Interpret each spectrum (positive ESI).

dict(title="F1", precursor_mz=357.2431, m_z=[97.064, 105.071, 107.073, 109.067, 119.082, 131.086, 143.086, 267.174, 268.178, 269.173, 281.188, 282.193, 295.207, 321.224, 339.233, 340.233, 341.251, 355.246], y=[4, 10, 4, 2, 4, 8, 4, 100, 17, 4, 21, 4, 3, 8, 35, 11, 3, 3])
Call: Best ion formula, uncertain: C23H33O3+. This scan alone may not settle the call. Estimated probability 0.78. Retention 17.6 min.
Peak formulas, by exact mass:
  339.233 C23H31O2+ loss of H2O
  281.188 C20H25O+ loss of C3H8O2
  267.174 C19H23O+ loss of C4H10O2
  143.086 C11H11+
  131.086 C10H11+
  105.071 C8H9+
  97.064 C6H9O+

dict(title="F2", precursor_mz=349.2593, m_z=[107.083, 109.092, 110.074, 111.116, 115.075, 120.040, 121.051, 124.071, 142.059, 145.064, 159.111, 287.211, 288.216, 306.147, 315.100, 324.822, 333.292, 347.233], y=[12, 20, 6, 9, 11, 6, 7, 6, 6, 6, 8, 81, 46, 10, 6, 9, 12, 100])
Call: By mass alone: 142.059 C5H8N3O2+, 111.116 C8H15+. Formula: undetermined. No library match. Retention 17.5 min.

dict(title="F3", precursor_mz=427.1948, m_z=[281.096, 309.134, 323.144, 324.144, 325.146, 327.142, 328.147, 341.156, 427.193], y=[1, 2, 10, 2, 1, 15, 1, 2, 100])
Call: Candidate ion formulas, none certain: C21H31O9+, score 0.36; C19H32NaO9+, score 0.11. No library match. Retention 15.9 min.

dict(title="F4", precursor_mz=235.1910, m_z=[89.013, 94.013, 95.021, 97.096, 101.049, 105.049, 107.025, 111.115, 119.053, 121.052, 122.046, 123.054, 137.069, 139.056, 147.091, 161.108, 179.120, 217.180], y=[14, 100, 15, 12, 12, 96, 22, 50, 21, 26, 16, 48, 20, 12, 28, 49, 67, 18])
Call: Precursor loses H2O to 217.180. Formula: undetermined. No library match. Retention 17.4 min.

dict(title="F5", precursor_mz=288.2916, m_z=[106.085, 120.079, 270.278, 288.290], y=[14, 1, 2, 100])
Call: Ion formula C17H38NO2+; adduct and structure open. Estimated probability 0.97. Retention 15.9 min.
Peak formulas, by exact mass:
  288.290 precursor
  270.278 C17H36NO+ loss of H2O
  106.085 C4H12NO2+ loss of C13H26
Chance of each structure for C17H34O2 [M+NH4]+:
  0.30 Methyl hexadecanoate, CCCCCCCCCCCCCCCC(=O)OC
  0.05 FA 17:0, CCCCCCCCCCCCCCCCC(=O)O
  0.65 other

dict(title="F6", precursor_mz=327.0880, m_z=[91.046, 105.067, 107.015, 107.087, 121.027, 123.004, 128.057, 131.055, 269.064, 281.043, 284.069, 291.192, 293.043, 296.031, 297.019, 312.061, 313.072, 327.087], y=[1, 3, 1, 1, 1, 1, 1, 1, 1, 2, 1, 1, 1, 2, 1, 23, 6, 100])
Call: Best ion formula, uncertain: C18H15O6+. Estimated probability 0.69. Retention 17.2 min.
Peak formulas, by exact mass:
  327.087 precursor
  313.072 C17H13O6+ loss of CH2
  293.043 C17H9O5+ loss of CH6O
  281.043 C16H9O5+ loss of C2H6O
  121.027 C7H5O2+

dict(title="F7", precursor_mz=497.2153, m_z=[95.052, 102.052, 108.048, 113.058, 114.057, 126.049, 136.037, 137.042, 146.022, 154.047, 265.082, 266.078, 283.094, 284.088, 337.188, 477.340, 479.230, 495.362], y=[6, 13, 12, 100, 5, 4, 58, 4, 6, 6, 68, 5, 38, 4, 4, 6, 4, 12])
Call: Best ion formula, uncertain: C23H33N2O10+. Estimated probability 0.56. Retention 15.6 min.
Peak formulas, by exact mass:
  283.094 C12H15N2O6+
  266.078 C16H12NO3+
  136.037 C7H6NO2+
  113.058 C6H9O2+

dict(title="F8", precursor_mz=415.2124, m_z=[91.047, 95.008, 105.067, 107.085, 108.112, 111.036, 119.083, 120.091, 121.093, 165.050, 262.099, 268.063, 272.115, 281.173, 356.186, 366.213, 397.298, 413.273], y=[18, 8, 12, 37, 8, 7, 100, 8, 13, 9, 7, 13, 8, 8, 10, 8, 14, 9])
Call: Best ion formula, uncertain: C24H31O6+. Some main peaks are unassigned, so the spectrum may be mixed. Retention 19.4 min.

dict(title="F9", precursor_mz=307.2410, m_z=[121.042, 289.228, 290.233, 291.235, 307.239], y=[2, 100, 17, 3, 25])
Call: Best ion formula, uncertain: C16H36O3P+. Estimated probability 0.66. Retention 18.3 min.

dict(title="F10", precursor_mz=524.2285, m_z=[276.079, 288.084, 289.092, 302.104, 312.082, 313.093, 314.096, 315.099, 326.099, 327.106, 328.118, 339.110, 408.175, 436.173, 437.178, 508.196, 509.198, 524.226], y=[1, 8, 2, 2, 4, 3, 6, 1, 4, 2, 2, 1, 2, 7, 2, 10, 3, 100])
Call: Candidate ion formulas, none certain: C29H34NO8+, score 0.23. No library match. Retention 15.7 min.

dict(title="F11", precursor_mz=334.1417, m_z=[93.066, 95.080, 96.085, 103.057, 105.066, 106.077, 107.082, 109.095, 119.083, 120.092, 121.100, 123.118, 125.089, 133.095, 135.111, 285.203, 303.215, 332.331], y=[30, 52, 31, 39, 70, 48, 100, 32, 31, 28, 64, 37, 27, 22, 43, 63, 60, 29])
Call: By mass alone: 133.095 C5H13N2O2+, 123.118 C9H15+. Formula: undetermined. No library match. Retention 20.4 min.

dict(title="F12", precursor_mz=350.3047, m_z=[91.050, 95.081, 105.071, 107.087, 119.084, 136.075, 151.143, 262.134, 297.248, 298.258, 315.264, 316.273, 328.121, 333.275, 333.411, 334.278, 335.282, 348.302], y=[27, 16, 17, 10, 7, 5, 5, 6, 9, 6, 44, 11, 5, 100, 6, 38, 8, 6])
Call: Best ion formula, uncertain: C22H40NO2+. Estimated probability 0.88. Retention 21.3 min.
Peak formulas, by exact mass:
  333.275 C22H37O2+ loss of NH3
  315.264 C22H35O+ loss of H2O + NH3
  136.075 C8H10NO+
  119.084 C9H11+
  107.087 C8H11+

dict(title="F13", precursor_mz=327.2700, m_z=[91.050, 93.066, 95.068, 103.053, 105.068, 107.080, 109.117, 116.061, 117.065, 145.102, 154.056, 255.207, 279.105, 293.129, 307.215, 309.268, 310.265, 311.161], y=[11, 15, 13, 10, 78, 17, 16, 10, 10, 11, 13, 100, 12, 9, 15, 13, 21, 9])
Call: Candidate ion formulas, none certain: C23H35O+, score 0.47. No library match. Retention 20.9 min.

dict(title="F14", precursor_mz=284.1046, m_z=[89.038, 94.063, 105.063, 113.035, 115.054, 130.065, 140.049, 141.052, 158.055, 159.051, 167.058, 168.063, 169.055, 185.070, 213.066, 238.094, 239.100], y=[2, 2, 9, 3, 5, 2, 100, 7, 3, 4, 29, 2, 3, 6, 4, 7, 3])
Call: [M+H]+ of C15H13N3O3; best candidate, uncertain: 2-(9H-pyrido[3,4-b]indole-3-carbonylamino)propanoic acid, CC(NC(=O)c1cc2c(cn1)[nH]c1ccccc12)C(=O)O. Estimated probability 0.57. Retention 15.4 min.
Peak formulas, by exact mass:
  238.094 C14H12N3O+ loss of CH2O2
  213.066 C12H9N2O2+ loss of C3H5NO
  185.070 C11H9N2O+ loss of C4H5NO2
  167.058 C11H7N2+ loss of C4H7NO3
  140.049 C10H6N+ loss of C5H8N2O3
  115.054 C9H7+ loss of C6H7N3O3
Chance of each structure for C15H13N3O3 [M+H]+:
  0.57 2-(9H-pyrido[3,4-b]indole-3-carbonylamino)propanoic acid, CC(NC(=O)c1cc2c(cn1)[nH]c1ccccc12)C(=O)O
  0.05 CC(NC(=O)c1nccc2c1[nH]c1ccccc12)C(=O)O (in silico)
  0.38 other

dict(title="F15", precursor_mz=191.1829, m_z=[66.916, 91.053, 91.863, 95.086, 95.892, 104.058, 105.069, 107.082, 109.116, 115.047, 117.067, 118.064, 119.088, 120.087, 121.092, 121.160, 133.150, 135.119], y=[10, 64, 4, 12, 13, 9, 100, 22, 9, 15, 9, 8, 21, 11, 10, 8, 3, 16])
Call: Precursor loses C4H8 to 135.119. Formula: undetermined. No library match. Retention 19.9 min.

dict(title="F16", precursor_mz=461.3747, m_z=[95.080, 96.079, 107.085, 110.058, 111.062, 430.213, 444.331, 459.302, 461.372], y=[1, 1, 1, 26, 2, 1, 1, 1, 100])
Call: Best ion formula, uncertain: C28H49N2O3+. Estimated probability 0.83. Retention 16.2 min.
Peak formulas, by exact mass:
  461.372 precursor
  110.058 C6H8NO+
  107.085 C8H11+
Chance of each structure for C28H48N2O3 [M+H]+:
  0.06 N-[2-(4-hydroxyanilino)-2-oxoethyl]icosanamide, CCCCCCCCCCCCCCCCCCCC(=O)NCC(=O)Nc1ccc(O)cc1
  0.06 CCCCCCCCCCCCCC=CC(O)C(COCc1ccncc1)NC(=O)C(C)C
  0.88 other

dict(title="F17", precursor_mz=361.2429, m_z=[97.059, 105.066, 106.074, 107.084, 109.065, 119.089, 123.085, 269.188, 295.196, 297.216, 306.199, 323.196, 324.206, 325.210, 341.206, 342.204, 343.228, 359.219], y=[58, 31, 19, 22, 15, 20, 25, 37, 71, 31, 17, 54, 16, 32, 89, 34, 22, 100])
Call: Precursor loses H2O to 343.228. Formula: undetermined. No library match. Retention 15.3 min.

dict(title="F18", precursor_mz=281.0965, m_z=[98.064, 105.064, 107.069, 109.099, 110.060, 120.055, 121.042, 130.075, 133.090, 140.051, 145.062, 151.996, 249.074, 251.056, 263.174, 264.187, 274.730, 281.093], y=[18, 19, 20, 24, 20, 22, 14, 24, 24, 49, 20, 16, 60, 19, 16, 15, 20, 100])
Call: Precursor loses C6H8O6 to 105.064. By mass alone: 107.069 C4H11O3+, 105.064 C3H9N2O2+. Formula: undetermined. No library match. Retention 17.0 min.

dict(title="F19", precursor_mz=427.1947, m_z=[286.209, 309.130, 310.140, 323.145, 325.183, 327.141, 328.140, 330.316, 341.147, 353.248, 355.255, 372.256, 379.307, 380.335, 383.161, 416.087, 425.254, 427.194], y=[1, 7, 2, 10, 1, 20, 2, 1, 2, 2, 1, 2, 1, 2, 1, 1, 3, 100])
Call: Candidate ion formulas, none certain: C16H31N2O11+, score 0.12. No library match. Retention 15.8 min.

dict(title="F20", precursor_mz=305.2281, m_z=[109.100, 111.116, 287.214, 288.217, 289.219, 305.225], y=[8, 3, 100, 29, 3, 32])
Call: Precursor loses H2O to 287.214. Candidate ion formulas, none certain: C15H33N2O2S+, score 0.22. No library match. Retention 18.8 min.

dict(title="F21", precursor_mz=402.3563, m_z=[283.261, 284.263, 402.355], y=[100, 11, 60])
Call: Likely 2-hexadecanoyloxyethyl-bis(2-hydroxyethyl)-methylazanium, CCCCCCCCCCCCCCCC(=O)OCC[N+](C)(CCO)CCO or a close isomer (C23H48NO4, [M]+). Estimated probability 0.70. Retention 20.6 min.
Peak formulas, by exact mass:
  402.355 precursor
  283.261 C18H35O2+ loss of C5H13NO2
Chance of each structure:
  0.70 2-hexadecanoyloxyethyl-bis(2-hydroxyethyl)-methylazanium, CCCCCCCCCCCCCCCC(=O)OCC[N+](C)(CCO)CCO as [M]+
  0.05 2-[2-[2-(methylamino)ethoxy]ethoxy]ethyl hexadecanoate, CCCCCCCCCCCCCCCC(=O)OCCOCCOCCNC as [M+H]+
  0.25 other

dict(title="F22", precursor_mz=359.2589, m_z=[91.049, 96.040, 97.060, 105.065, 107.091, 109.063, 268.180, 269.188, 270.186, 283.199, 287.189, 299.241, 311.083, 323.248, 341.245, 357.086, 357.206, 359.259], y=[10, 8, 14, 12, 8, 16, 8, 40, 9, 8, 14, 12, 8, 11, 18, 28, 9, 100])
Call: Best ion formula, uncertain: C23H35O3+. Retention 17.8 min.

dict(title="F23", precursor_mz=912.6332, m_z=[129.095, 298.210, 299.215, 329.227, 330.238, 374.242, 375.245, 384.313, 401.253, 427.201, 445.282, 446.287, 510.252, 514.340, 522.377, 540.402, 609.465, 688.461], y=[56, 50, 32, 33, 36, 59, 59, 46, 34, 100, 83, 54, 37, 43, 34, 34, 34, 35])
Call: Best ion formula, uncertain: C52H86N3O10+. This ion alone may not settle the call. Estimated probability 0.59. Retention 15.9 min.
Peak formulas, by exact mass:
  298.210 C15H28N3O3+

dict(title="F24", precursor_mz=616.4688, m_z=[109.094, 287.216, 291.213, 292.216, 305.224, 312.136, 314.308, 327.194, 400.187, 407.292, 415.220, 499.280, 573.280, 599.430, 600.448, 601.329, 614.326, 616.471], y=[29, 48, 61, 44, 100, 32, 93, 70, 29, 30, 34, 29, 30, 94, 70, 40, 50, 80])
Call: Candidate ion formulas, none certain: C34H67NO6P+, score 0.16. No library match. Retention 18.7 min.

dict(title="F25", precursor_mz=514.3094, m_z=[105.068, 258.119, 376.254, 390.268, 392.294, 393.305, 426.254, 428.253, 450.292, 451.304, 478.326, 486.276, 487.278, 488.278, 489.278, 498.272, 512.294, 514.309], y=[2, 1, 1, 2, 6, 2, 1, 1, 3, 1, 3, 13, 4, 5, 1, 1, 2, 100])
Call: Precursor loses C2H4 to 486.276, HCl to 478.326, CH2O2 + H2O to 450.292. Formula: undetermined. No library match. Retention 15.2 min.

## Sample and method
Species: Bacteria (unidentified marine isolate)
Acquired on: micrOTOF-Q II
Sample: material: bacterial culture extract; method: C18 reverse phase, ESI positive, micrOTOF-Q II; extract: ethyl acetate; medium: A1 liquid medium; insecticidal activity class: C
Project: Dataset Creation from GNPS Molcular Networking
